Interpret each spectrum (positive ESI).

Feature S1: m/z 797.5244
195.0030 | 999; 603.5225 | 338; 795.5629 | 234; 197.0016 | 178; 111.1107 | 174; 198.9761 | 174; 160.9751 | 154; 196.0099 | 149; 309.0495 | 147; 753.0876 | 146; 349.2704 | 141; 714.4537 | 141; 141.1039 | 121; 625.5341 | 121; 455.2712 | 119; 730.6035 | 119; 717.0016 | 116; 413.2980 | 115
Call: Ion C42H79NaO10P+, likely [M+Na]+ of C42H79O10P; structure open. Likely class: Glycerophospholipids. This scan alone may not settle the call. Confidence 0.78. Eluted at 11.4 min.

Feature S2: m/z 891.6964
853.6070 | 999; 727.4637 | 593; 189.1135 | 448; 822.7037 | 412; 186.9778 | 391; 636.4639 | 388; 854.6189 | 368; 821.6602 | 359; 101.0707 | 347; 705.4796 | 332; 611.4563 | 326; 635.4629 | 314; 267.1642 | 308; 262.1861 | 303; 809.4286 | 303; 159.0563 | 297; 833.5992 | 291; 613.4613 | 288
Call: Fragments with one fitting formula: 101.0707 C4H9N2O+. Eluted at 11.8 min.

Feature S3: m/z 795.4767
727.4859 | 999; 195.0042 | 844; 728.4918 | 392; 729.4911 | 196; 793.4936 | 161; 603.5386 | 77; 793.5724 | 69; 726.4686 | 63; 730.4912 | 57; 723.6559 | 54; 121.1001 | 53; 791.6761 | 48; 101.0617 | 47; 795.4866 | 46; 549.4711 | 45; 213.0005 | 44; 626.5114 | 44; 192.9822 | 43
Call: Best ion formula, uncertain: C41H73NaO11P+. Confidence 0.57. Eluted at 11.9 min.

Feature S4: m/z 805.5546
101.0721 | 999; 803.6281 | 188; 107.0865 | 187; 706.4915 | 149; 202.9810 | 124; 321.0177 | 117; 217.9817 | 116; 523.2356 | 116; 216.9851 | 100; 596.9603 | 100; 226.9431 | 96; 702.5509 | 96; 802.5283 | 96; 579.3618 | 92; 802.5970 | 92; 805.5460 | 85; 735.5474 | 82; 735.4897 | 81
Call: Fragments with one fitting formula: 107.0865 C8H11+, 101.0721 C4H9N2O+. Eluted at 12.0 min.

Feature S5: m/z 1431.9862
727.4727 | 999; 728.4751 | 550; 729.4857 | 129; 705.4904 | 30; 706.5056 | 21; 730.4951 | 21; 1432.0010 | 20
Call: Best ion formula, uncertain: C90H138NaO8P2+. This ion alone may not settle the call. Some main peaks are unassigned, so the spectrum may be mixed. Eluted at 12.1 min.

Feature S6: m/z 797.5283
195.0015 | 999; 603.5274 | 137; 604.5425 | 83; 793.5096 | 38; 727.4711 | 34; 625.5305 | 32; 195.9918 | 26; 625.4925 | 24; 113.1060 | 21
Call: Best ion formula, uncertain: C42H79NaO10P+. Eluted at 12.2 min.

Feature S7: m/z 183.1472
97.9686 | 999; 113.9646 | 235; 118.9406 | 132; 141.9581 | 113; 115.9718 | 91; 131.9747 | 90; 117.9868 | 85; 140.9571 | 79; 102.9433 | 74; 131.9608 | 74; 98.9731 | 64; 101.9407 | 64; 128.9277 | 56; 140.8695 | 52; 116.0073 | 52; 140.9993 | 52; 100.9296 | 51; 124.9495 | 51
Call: Likely inorganic or metal-containing ion. This scan alone may not settle the call. Confidence 0.74. Eluted at 12.7 min.

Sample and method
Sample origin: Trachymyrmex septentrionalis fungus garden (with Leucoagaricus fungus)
Instrument: maXis
Latitude and longitude as deposited: 33.01 N, 81.90 W
Material: fungus garden
Method: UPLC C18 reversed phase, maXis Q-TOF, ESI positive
Health: healthy
Extract: dichloromethane-methanol 2:1
Setting: Georgia (colony collection site)
Data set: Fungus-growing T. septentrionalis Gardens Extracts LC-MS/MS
